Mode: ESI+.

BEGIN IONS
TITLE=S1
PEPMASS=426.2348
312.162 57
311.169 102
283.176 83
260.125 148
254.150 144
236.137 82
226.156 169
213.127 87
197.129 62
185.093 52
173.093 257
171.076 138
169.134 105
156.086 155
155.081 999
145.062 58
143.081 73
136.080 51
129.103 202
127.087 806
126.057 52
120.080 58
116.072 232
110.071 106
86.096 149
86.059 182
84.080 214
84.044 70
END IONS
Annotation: Tentatively CC(C)C(NC(=O)C1CCCN1C(=O)CN)C(=O)NCC(=O)N1CCCC1C(=O)O or a related isomer (C19H31N5O6, [M+H]+). Class: Polypeptides. Estimated probability 0.69. Eluted at 2.3 min.
Peaks:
  84.044 C4H6NO+
  86.059 C4H8NO+
  86.096 C5H12N+
  110.071 C5H8N3+
  127.087 C6H11N2O+
  129.103 C6H13N2O+
  143.081 C6H11N2O2+
  145.062 C5H9N2O3+
  155.081 C7H11N2O2+
  169.134 C9H17N2O+
  171.076 C7H11N2O3+
  173.093 C7H13N2O3+
  185.093 C8H13N2O3+
  197.129 C10H17N2O2+
  213.127 C15H17O+
  226.156 C11H20N3O2+
  254.150 C12H20N3O3+ (loss of C7H12N2O3)
  260.125 C10H18N3O5+ (loss of C9H14N2O)
  283.176 C13H23N4O3+ (loss of C6H9NO3)
Structure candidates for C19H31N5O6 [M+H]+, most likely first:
  CC(C)C(NC(=O)C1CCCN1C(=O)CN)C(=O)NCC(=O)N1CCCC1C(=O)O: 0.69
  something else: 0.31

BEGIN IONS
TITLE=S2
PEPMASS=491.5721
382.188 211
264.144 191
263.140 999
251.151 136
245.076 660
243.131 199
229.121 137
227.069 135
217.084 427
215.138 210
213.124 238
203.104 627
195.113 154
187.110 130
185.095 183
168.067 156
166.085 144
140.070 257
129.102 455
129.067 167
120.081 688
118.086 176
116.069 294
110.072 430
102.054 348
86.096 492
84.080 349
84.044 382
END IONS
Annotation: Fragments with one fitting formula: 120.081 C8H10N+, 118.086 C5H12NO2+, 102.054 C4H8NO2+, 86.096 C5H12N+, 84.080 C5H10N+, 84.044 C4H6NO+. Eluted at 2.5 min.

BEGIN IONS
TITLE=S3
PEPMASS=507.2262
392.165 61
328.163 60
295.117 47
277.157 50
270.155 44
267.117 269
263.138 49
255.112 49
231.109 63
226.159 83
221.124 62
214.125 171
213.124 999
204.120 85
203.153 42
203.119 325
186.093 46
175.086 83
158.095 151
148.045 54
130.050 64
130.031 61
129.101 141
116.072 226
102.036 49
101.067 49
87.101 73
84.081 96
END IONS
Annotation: Fragments with one fitting formula: 130.050 C5H8NO3+, 116.072 C5H10NO2+, 84.081 C5H10N+. Eluted at 2.6 min.

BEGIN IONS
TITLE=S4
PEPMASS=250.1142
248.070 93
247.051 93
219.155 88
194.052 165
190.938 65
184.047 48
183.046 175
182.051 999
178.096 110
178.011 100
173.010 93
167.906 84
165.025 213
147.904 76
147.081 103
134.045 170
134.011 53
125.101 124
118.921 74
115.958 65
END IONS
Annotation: Mass differences fit C4H8 to 194.052, C5H8 to 182.051. Eluted at 3.9 min.

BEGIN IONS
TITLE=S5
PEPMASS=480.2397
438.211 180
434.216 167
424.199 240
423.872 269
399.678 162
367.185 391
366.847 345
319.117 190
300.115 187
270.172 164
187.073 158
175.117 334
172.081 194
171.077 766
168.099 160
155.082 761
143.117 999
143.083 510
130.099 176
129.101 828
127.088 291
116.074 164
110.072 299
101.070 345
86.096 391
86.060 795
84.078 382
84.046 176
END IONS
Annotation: Fragments with one fitting formula: 101.070 C4H9N2O+, 86.096 C5H12N+, 86.060 C4H8NO+. Eluted at 2.2 min.

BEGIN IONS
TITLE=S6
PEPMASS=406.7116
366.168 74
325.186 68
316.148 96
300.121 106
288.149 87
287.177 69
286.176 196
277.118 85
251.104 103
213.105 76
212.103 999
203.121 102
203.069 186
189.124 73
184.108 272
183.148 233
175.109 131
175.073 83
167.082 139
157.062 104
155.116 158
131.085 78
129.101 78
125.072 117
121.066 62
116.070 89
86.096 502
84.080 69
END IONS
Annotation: Fragments with one fitting formula: 131.085 C10H11+, 125.072 C6H9N2O+, 121.066 C8H9O+, 116.070 C5H10NO2+, 86.096 C5H12N+, 84.080 C5H10N+. Eluted at 2.5 min.

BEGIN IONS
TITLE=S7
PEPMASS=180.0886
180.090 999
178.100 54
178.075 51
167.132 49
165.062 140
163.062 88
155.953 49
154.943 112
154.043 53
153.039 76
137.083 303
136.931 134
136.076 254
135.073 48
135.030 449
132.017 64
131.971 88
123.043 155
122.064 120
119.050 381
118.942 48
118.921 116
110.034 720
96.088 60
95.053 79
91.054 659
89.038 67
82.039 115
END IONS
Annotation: Mass differences fit NH3 to 163.062, HNCO to 137.083, C2H7N to 135.030. Candidate ion formulas, none certain: C7H10N5O+ (50% of fragment height). If right, neutral C7H9N5O, [M+H]+. Assuming C7H10N5O+: peaks explained: 163.062 C7H7N4O+, 137.083 C6H9N4+, 135.030 C5H3N4O+, 110.034 C4H4N3O+, 82.039 C3H4N3+. Eluted at 1.0 min.

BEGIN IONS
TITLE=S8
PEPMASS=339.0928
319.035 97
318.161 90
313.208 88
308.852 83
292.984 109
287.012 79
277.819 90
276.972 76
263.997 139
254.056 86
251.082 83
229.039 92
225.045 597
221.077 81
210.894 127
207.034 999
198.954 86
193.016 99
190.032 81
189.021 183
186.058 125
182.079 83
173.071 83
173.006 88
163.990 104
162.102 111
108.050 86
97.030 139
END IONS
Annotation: Reads as siloxane background ion. This scan alone may not settle the call. Estimated probability 0.85. Eluted at 3.5 min.

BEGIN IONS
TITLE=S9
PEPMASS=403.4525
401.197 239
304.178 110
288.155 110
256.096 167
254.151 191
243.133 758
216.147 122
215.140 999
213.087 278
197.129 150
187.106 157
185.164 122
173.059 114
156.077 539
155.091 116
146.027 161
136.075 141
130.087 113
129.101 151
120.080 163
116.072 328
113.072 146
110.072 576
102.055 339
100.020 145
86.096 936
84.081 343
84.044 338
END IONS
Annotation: Fragments with one fitting formula: 130.087 C6H12NO2+, 120.080 C8H10N+, 113.072 C5H9N2O+, 102.055 C4H8NO2+, 86.096 C5H12N+, 84.081 C5H10N+, 84.044 C4H6NO+. Eluted at 2.4 min.

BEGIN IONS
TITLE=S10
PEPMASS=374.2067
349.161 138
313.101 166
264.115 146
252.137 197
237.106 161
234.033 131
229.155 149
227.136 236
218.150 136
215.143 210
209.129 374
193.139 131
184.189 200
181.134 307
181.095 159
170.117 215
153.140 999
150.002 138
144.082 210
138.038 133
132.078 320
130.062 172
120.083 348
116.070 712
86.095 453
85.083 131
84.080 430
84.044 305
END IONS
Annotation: Tentatively NC(Cc1ccccc1)C(=O)N1CCC(C(=O)N2CCCC2C(=O)O)CC1 (C20H27N3O4, [M+H]+). Estimated probability 0.68. Eluted at 2.6 min.
Peaks:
  84.044 C4H6NO+
  84.080 C5H10N+
  132.078 C4H10N3O2+
  153.140 C9H17N2+
  170.117 C9H16NO2+
  181.134 C10H17N2O+ (loss of C10H11NO3)
  209.129 C11H17N2O2+ (loss of C9H11NO2)
  215.143 C15H19O+ (loss of C5H9N3O3)
  218.150 C9H20N3O3+ (loss of C11H8O)
  229.155 C11H21N2O3+ (loss of C9H7NO)
  252.137 C14H20O4+•
  264.115 C18H16O2+•
Structure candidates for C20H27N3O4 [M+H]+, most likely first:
  NC(Cc1ccccc1)C(=O)N1CCC(C(=O)N2CCCC2C(=O)O)CC1: 0.68
  something else: 0.32

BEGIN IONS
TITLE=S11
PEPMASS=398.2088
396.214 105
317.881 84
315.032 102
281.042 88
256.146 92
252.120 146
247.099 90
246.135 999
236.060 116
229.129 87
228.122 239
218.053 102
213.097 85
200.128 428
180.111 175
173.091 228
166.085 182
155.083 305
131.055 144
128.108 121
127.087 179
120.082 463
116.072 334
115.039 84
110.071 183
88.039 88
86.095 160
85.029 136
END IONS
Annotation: Fragments with one fitting formula: 128.108 C7H14NO+, 127.087 C6H11N2O+, 120.082 C8H10N+, 115.039 C5H7O3+, 110.071 C5H8N3+, 88.039 C3H6NO2+, 85.029 C4H5O2+. Eluted at 1.1 min.

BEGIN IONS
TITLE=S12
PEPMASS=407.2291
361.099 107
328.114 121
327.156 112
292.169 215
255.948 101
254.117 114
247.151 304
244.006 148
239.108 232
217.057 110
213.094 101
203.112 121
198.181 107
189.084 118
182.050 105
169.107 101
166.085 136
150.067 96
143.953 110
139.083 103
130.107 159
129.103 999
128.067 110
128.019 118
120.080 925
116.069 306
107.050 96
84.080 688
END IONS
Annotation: Ion formula probably C20H31N4O5+. Estimated probability 0.57. Eluted at 1.1 min.
Peaks:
  84.080 C5H10N+
  107.050 C7H7O+
  120.080 C8H10N+
  129.103 C6H13N2O+
  150.067 C7H8N3O+
  166.085 C7H10N4O+•
  217.057 C6H9N4O5+ (loss of C14H22)
  292.169 C18H20N4+•
  327.156 C18H21N3O3+•
Structure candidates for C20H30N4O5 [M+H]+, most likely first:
  TMC-52D, NCCCNCCCCNC(=O)C(Cc1ccccc1)NC(=O)C1OC1C(=O)O: 0.07
  TMC-52C, NCCCCNCCCNC(=O)C(Cc1ccccc1)NC(=O)C1OC1C(=O)O: 0.05
  something else: 0.88

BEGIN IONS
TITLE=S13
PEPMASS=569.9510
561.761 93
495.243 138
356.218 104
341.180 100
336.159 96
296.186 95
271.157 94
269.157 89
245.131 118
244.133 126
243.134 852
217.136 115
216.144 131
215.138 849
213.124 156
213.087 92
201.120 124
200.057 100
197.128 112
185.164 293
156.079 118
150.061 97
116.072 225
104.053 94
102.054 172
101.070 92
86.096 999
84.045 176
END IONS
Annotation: Fragments with one fitting formula: 101.070 C4H9N2O+, 86.096 C5H12N+, 84.045 C4H6NO+. Eluted at 2.5 min.

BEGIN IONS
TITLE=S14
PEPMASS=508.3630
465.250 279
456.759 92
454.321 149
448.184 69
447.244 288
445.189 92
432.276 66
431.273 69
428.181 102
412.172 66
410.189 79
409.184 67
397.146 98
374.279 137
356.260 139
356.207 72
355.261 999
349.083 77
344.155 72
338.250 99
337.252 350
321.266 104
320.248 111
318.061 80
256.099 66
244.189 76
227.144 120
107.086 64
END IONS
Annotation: Ion formula probably C29H50NO6+. Much of the strong signal is not assigned to this ion. Eluted at 5.0 min.

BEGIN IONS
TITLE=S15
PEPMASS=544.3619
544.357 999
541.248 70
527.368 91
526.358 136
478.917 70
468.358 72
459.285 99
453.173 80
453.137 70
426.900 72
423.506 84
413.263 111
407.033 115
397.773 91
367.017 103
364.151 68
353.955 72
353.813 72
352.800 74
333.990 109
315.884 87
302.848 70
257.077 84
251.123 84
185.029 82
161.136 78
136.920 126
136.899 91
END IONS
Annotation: The ion is C30H51NNaO6+. This ion alone may not settle the call. Eluted at 5.3 min.

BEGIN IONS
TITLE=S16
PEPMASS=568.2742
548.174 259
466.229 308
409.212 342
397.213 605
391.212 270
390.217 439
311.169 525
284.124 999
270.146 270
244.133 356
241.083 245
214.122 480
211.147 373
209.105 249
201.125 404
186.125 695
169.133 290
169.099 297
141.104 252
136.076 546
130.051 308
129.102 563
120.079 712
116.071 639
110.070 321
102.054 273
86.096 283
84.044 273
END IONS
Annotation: Fragments with one fitting formula: 136.076 C8H10NO+, 116.071 C5H10NO2+, 102.054 C4H8NO2+, 86.096 C5H12N+, 84.044 C4H6NO+. Eluted at 2.6 min.

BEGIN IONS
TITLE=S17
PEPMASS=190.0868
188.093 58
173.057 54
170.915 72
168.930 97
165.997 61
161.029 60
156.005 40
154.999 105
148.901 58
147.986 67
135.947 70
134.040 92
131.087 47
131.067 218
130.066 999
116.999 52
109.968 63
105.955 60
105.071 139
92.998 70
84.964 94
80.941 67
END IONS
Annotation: Ion formula probably C11H12NO2+. Eluted at 3.5 min.

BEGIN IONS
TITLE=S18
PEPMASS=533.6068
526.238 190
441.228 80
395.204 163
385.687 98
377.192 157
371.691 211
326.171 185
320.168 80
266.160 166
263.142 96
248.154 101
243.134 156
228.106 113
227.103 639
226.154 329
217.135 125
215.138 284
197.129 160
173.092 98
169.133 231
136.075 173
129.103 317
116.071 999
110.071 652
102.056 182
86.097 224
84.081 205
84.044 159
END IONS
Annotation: Fragments with one fitting formula: 129.103 C6H13N2O+, 116.071 C5H10NO2+, 110.071 C5H8N3+, 102.056 C4H8NO2+, 86.097 C5H12N+, 84.081 C5H10N+, 84.044 C4H6NO+. Eluted at 2.4 min.

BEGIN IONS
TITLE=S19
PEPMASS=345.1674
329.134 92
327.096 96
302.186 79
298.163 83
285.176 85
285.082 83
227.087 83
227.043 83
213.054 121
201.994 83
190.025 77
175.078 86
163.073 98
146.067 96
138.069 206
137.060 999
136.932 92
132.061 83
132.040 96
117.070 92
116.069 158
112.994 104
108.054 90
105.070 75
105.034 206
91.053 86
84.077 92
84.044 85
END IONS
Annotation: Ion formula probably C18H26NaO5+. Estimated probability 0.50. Eluted at 3.1 min.
Peaks:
  105.034 C7H5O+
  105.070 C8H9+
  117.070 C9H9+
  137.060 C8H9O2+
  163.073 C8H12NaO2+ (loss of C10H14O3)

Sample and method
Organism: Clostridium cadaveris
Mass spectrometer: maXis
Preparation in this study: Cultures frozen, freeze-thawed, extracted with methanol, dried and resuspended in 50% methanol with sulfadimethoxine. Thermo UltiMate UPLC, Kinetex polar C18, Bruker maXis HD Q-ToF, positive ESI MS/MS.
Strain: Clostridium cadaveris CC88A
Method: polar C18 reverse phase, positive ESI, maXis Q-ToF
Material: bacterial culture
Extract: methanol
Medium: fecal culture medium with bile salts
Time: 72 h anaerobic incubation
Dataset: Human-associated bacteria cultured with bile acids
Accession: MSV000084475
